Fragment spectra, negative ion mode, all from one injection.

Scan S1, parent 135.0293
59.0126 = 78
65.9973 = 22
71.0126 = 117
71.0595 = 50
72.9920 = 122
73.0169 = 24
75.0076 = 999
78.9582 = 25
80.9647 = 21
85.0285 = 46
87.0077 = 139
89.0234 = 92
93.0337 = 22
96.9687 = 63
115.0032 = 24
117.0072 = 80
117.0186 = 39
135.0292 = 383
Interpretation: Composition C4H7O5-; not identified further. Collision energy 27.5.

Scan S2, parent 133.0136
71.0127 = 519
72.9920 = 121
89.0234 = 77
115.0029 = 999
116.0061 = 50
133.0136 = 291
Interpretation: Losses from the precursor: H2O to 115.0029, C2H4O2 to 72.9920. Collision energy 27.5.

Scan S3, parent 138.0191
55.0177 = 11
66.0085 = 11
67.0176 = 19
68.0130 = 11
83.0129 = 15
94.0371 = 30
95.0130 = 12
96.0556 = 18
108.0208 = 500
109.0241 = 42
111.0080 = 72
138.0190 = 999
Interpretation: Losses from the precursor: HCN to 111.0080. By mass alone: 108.0208 C4H2N3O-. Collision energy 27.5.

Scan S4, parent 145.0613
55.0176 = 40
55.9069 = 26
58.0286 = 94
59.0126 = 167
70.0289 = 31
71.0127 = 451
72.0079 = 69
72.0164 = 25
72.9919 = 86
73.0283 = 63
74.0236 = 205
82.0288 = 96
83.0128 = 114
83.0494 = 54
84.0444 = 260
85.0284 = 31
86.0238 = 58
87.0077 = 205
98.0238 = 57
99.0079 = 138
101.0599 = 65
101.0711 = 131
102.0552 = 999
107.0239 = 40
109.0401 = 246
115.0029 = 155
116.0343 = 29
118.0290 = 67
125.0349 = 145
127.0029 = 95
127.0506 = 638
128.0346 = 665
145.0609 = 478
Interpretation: Likely Glutamine, NC(=O)CCC(N)C(=O)O (C5H10N2O3, [M-H]-). Collision energy 27.5.

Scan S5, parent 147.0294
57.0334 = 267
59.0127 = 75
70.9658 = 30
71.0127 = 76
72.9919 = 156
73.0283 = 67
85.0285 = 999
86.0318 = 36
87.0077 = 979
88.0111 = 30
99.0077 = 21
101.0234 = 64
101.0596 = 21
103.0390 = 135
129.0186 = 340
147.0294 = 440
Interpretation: Best ion formula, uncertain: C5H7O5-. The call may need more than this one scan. Collision energy 27.5.

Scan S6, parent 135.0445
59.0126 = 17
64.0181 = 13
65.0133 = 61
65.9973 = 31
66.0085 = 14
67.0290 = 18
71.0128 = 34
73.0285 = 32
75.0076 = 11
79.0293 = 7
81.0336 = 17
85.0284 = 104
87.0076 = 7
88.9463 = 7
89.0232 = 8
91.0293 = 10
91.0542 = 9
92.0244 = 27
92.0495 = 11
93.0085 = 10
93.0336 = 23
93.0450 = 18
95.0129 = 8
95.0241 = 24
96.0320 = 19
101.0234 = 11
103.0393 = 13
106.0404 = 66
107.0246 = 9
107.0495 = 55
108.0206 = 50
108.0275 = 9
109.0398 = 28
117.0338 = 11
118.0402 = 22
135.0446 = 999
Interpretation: Losses from the precursor: H2O to 117.0338, CO to 107.0495, C2H2O to 93.0336. By mass alone: 108.0206 C4H2N3O-. Collision energy 27.5.

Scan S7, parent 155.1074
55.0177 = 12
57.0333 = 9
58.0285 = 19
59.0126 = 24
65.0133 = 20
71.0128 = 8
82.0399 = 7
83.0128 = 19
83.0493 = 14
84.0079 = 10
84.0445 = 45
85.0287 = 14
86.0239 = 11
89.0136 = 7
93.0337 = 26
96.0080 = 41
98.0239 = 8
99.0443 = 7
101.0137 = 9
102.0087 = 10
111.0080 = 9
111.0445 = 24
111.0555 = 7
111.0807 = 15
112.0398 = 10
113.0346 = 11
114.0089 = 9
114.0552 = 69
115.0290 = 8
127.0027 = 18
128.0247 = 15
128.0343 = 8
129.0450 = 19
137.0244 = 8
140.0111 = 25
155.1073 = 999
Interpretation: Best ion formula, uncertain: C9H15O2-. The call may need more than this one scan. Collision energy 27.5.

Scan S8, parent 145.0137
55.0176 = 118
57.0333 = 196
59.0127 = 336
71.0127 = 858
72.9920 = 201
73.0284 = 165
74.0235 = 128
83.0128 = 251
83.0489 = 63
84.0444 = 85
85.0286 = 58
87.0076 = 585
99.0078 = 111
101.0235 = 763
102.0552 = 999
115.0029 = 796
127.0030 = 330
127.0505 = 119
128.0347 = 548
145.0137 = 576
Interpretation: Best ion formula, uncertain: C5H5O5-. The call may need more than this one scan. Collision energy 27.5.

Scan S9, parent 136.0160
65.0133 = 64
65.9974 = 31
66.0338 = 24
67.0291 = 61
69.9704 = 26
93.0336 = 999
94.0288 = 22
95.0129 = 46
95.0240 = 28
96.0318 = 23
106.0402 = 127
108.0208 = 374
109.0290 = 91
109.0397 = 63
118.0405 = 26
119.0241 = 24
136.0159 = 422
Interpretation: Losses from the precursor: CO to 108.0208. By mass alone: 108.0208 C4H2N3O-. Collision energy 27.5.

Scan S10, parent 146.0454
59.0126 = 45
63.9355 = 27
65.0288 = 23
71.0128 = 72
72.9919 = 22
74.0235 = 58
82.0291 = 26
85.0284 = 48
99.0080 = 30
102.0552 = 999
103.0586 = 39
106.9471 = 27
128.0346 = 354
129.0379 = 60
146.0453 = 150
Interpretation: Losses from the precursor: H2O to 128.0346, CO2 to 102.0552. Collision energy 27.5.

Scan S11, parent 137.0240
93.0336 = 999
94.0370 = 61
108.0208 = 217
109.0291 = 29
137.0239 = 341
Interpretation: Losses from the precursor: CO2 to 93.0336. By mass alone: 108.0208 C4H2N3O-. Collision energy 27.5.

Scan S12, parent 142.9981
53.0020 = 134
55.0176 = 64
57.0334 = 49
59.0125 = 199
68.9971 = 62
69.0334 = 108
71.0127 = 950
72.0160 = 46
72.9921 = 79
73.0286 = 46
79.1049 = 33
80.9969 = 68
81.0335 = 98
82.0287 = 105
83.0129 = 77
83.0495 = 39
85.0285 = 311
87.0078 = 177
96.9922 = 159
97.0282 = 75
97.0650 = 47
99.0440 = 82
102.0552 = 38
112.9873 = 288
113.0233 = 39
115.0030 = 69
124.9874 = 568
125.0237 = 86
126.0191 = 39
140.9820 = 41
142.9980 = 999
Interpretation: Best ion formula, uncertain: C5H3O5-. The call may need more than this one scan. Collision energy 27.5.

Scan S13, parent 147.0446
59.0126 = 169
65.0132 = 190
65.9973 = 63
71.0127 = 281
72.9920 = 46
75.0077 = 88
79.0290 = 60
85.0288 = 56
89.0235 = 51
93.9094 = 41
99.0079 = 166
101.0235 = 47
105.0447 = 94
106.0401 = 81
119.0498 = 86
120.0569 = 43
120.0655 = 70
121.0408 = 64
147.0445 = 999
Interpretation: Losses from the precursor: CO to 119.0498. Collision energy 27.5.

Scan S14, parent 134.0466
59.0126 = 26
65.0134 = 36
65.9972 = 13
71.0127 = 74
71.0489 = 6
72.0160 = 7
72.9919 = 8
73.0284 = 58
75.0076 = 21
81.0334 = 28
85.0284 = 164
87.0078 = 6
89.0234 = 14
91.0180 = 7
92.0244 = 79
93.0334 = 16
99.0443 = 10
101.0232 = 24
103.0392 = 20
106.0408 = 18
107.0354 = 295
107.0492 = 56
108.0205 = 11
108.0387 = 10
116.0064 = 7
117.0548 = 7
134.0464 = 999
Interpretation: Losses from the precursor: HCN to 107.0354. By mass alone: 107.0354 C3H7O4-, 106.0408 C5H4N3-. Collision energy 27.5.

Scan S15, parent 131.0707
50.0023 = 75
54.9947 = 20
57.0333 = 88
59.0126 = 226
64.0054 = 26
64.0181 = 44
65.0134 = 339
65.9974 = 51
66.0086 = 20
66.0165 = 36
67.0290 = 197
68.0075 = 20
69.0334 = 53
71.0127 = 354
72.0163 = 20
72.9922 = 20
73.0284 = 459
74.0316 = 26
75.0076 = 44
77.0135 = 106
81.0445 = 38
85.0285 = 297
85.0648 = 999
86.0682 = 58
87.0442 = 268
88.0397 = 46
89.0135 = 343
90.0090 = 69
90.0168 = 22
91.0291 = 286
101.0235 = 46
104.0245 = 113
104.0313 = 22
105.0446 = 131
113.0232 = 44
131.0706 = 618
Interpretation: Losses from the precursor: CH2O2 to 85.0648, C2H6O to 85.0285. Collision energy 27.5.

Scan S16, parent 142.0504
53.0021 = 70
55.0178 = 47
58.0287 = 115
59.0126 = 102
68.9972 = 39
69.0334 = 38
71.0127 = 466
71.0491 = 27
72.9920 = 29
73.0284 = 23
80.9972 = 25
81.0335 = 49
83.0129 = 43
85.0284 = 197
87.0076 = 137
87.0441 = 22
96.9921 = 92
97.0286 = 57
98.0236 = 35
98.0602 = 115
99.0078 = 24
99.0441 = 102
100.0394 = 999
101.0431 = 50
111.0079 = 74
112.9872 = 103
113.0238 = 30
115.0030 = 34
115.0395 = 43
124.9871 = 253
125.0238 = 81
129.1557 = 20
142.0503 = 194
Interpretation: Best ion formula, uncertain: C6H8NO3-. The call may need more than this one scan. Collision energy 27.5.

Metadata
Study organism: Solidago canadensis
Mass spectrometer: Q Exactive
Study: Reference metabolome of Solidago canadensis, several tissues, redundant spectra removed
